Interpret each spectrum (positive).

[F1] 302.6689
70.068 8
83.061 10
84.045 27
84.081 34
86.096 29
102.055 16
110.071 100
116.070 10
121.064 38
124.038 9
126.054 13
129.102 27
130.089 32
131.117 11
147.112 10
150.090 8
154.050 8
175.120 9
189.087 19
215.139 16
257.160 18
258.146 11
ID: Fragments with one fitting formula: 102.055 C4H8NO2+, 86.096 C5H12N+, 84.081 C5H10N+, 84.045 C4H6NO+, 83.061 C4H7N2+. Often a marker: 86.096 (leucine or isoleucine immonium), 84.081 (lysine or pipecolate immonium), 84.045 (glutamate or glutamine fragment); isomers are possible. It comes off at 31 s.

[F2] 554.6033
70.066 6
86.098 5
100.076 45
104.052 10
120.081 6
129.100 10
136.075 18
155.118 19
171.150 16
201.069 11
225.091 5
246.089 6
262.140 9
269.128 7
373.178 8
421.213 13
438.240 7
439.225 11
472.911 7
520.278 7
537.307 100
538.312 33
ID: Fragments with one fitting formula: 120.081 C8H10N+, 86.098 C5H12N+, 70.066 C4H8N+. It comes off at 181 s.

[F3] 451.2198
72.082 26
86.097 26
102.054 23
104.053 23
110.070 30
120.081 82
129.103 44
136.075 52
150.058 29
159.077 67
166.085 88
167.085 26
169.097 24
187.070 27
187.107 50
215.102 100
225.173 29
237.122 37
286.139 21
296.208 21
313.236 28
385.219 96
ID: Fragments with one fitting formula: 102.054 C4H8NO2+, 86.097 C5H12N+, 72.082 C4H10N+. Often a marker: 86.097 (leucine or isoleucine immonium); isomers are possible. It comes off at 181 s.

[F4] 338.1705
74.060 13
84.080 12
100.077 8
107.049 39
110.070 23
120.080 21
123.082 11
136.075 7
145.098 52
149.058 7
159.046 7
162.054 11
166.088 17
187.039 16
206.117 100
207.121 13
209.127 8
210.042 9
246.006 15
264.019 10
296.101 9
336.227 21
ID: Ion C16H24N3O5+, likely [M+H]+ of C16H23N3O5; structure open. It comes off at 145 s.
Annotated peaks: 209.127 C11H17N2O2+; 206.117 C12H16NO2+; 166.088 C9H12NO2+; 145.098 C6H13N2O2+; 136.075 C8H10NO+; 120.080 C8H10N+; 110.070 C5H8N3+; 107.049 C7H7O+; 84.080 C5H10N+; 74.060 C3H8NO+

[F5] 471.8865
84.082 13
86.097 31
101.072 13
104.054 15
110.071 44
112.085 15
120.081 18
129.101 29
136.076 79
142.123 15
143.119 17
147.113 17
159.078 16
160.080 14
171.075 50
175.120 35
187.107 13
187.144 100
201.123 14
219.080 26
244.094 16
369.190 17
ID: Fragments with one fitting formula: 143.119 C7H15N2O+, 120.081 C8H10N+, 101.072 C4H9N2O+, 86.097 C5H12N+, 84.082 C5H10N+. Often a marker: 120.081 (phenylalanine immonium), 86.097 (leucine or isoleucine immonium); isomers are possible. It comes off at 179 s.

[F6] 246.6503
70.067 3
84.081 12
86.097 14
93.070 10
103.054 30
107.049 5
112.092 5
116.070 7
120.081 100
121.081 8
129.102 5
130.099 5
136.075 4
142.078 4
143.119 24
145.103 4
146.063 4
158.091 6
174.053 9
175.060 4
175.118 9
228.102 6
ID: Not annotated. It comes off at 178 s.

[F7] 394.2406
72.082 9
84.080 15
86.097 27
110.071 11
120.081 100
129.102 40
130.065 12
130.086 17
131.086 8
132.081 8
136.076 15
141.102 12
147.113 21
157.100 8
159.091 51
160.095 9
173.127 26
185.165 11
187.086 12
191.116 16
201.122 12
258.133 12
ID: Best ion formula, uncertain: C17H36N3O5S+. This ion alone may not settle the call. It comes off at 210 s.
Annotated peaks: 258.133 C12H20NO5+; 201.122 C9H17N2O3+; 187.086 C11H11N2O+; 185.165 C10H21N2O+; 173.127 C8H17N2O2+; 159.091 C10H11N2+; 157.100 C12H13+; 147.113 C6H15N2O2+; 141.102 C7H13N2O+; 136.076 C8H10NO+; 132.081 C9H10N+; 131.086 C10H11+; 130.086 C6H12NO2+; 130.065 C9H8N+; 129.102 C6H13N2O+; 120.081 C8H10N+; 110.071 C5H8N3+; 86.097 C5H12N+; 84.080 C5H10N+; 72.082 C4H10N+

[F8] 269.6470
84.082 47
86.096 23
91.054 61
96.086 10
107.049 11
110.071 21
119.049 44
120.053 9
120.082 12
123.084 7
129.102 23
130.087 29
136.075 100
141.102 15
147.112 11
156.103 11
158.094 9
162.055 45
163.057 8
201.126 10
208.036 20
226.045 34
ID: Unassigned. It comes off at 144 s.

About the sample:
Species: Mus musculus
Instrument: maXis
Preparation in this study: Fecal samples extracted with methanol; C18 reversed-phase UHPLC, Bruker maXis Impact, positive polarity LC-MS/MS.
Sample: extract: methanol; method: C18 RP-UHPLC, positive mode, maXis Impact; material: feces
Study: SEED Mouse Fecal
